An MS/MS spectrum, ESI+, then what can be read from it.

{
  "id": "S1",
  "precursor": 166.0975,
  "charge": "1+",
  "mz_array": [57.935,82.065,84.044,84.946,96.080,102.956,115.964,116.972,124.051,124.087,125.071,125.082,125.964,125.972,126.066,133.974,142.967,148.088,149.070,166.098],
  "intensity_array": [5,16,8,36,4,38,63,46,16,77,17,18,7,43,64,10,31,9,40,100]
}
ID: Composition C8H12N3O+; not identified further. This scan alone may not settle the call. RT = 340 s

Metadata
Mass spectrometer: Q Exactive
Method: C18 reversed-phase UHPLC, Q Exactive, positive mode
Run type: blank
Project: SEED - Rat Cecum
Tags: SEED, CMI, rat, cecum
